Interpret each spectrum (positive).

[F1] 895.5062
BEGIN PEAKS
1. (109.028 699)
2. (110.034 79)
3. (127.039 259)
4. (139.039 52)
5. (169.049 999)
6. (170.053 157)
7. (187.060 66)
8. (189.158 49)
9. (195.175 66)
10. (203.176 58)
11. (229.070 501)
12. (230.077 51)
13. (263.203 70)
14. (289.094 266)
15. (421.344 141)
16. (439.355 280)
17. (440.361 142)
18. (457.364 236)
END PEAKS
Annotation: Ion formula probably C47H75O16+. Another ion of the same compound would help confirm this. RT = 6.6 min.
Fragment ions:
109.028: C6H5O2+
127.039: C6H7O3+
139.039: C7H7O3+
169.049: C8H9O4+
187.060: C8H11O5+
229.070: C10H13O6+
439.355: C30H47O2+

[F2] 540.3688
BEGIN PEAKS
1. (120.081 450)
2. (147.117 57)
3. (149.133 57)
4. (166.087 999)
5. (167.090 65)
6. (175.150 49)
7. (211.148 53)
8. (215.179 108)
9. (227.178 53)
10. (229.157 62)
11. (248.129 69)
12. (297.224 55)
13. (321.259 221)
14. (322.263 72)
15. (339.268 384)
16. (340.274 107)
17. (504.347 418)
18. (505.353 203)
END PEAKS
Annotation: Likely Phe-DCA, CC(CCC(=O)NC(Cc1ccccc1)C(=O)O)C1CCC2C3CCC4CC(O)CCC4(C)C3CC(O)C12C (C33H49NO5, [M+H]+). Class: Steroids and steroid derivatives. RT = 6.7 min.
Possible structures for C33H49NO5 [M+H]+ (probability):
Phe-DCA, CC(CCC(=O)NC(Cc1ccccc1)C(=O)O)C1CCC2C3CCC4CC(O)CCC4(C)C3CC(O)C12C: 0.73
Phenylalanine conjugated chenodeoxycholic acid, CC(CCC(=O)NC(Cc1ccccc1)C(=O)O)C1CCC2C3C(O)CC4CC(O)CCC4(C)C3CCC12C: 0.04
other: 0.23
Fragment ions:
120.081: C8H10N+ phenylalanine immonium
147.117: C11H15+
149.133: C11H17+
166.087: C9H12NO2+ from *NC(Cc1ccccc1)C(=O)O
211.148: C16H19+
215.179: C16H23+
248.129: C14H18NO3+ from *C(C)CCC(=O)NC(Cc1ccccc1)C(=O)O
321.259: C24H33+
339.268: C24H35O+
504.347: C33H46NO3+ (loss of 2 H2O)

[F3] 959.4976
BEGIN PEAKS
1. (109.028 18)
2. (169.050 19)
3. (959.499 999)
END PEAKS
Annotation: Ion C49H76NaO17+, likely [M+Na]+ of C49H76O17; structure open. Another ion of the same compound would help confirm this. RT = 7.0 min.
Fragment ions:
109.028: C6H5O2+
169.050: C8H9O4+
959.499: C49H76NaO17+ precursor

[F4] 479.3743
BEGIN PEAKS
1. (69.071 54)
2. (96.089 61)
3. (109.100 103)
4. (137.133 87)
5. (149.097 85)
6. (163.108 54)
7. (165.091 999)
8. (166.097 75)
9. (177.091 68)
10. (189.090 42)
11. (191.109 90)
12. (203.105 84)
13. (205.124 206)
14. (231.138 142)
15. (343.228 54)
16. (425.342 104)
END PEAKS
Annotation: [M+H]+ of C29H50O5; a weak lead is Cc1c(C)c2c(c(C)c1O)CCC(C)(CCCC(C)CCCC(C)(O)CCC(O)C(C)(C)O)O2 or something close to it. Class: Prenol lipids. A better scan would help confirm this. RT = 7.1 min.
Possible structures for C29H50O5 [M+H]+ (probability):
Cc1c(C)c2c(c(C)c1O)CCC(C)(CCCC(C)CCCC(C)(O)CCC(O)C(C)(C)O)O2: 0.41
Cc1c(C)c2c(c(C)c1O)CCC(C)(CCCC(CO)CCCC(CO)CCCC(C)CO)O2: 0.08
CCC(O)C(O)CCC(C)(O)CCCC(C)CCCC1(C)CCc2c(C)c(O)c(C)c(C)c2O1: 0.06
other: 0.45
Fragment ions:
69.071: C5H9+
109.100: C8H13+
137.133: C10H17+
165.091: C10H13O2+
177.091: C11H13O2+
231.138: C15H19O2+
425.342: C29H45O2+ (loss of 3 H2O)

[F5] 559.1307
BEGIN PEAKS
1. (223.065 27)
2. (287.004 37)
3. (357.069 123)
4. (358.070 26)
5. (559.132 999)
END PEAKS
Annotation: Likely siloxane background ion. A better scan would help confirm this. RT = 8.7 min

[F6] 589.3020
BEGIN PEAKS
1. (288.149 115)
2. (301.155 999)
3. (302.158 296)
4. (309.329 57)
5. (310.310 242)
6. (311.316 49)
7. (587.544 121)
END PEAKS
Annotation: Ion C33H41N4O6+, likely [M+H]+ of C33H40N4O6; structure open. RT = 9.3 min.
Possible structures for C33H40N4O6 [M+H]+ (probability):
CCC1=C(C)C(=Cc2[nH]c(Cc3[nH]c(C=C4NC(=O)C(CC)=C4C)c(C)c3CCC(=O)O)c(CCC(=O)O)c2C)NC1=O: 0.25
CCC1=C(C)C(=Cc2[nH]c(Cc3[nH]c(C=C4NC(=O)C(C)=C4CC)c(C)c3CCC(=O)O)c(CCC(=O)O)c2C)NC1=O: 0.20
CCC1=C(C)C(=O)N=C1Cc1[nH]c(Cc2[nH]c(CC3=NC(=O)C(C)=C3CC)c(C)c2CCC(=O)O)c(CCC(=O)O)c1C: 0.06
CCC1=C(C)C(=O)NC1=Cc1[nH]c(Cc2[nH]c(CC3=NC(=O)C(C)=C3CC)c(CCC(=O)O)c2C)c(C)c1CCC(=O)O: 0.04
other: 0.45
Fragment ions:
288.149: C19H18N3+
301.155: C17H21N2O3+

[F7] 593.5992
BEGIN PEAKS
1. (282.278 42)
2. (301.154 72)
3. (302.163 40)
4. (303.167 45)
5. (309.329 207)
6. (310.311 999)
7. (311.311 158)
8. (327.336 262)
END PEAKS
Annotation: Likely CCCCCCCCCCCCCCCCCC(=O)NCCNC(=O)CCCCCCCCCCCCCCCCC or a close isomer (C38H76N2O2, [M+H]+). Class: Fatty Acyls. RT = 9.4 min.
Possible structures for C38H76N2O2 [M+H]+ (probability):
CCCCCCCCCCCCCCCCCC(=O)NCCNC(=O)CCCCCCCCCCCCCCCCC: 0.75
other: 0.25
Fragment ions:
282.278: C18H36NO+
310.311: C20H40NO+
327.336: C20H43N2O+

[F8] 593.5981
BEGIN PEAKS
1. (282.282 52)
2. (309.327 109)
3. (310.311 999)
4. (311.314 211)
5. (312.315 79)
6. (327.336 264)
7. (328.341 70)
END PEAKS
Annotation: Likely CCCCCCCCCCCCCCCCCC(=O)NCCNC(=O)CCCCCCCCCCCCCCCCC or a close isomer (C38H76N2O2, [M+H]+). Class: Fatty Acyls. RT = 9.4 min.
Possible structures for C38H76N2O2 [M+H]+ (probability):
CCCCCCCCCCCCCCCCCC(=O)NCCNC(=O)CCCCCCCCCCCCCCCCC: 0.75
other: 0.25
Fragment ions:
309.327: C20H41N2+
310.311: C20H40NO+
327.336: C20H43N2O+

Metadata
Species: Acinonyx jubatus
Mass spectrometer: maXis
Study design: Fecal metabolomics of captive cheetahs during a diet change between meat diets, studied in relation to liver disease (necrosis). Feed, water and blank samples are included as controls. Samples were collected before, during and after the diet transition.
Method: C18 positive ESI maXis
Material: feces
Treatment: diet change to new meat diet
Health: healthy
Time: DAY 2
Project: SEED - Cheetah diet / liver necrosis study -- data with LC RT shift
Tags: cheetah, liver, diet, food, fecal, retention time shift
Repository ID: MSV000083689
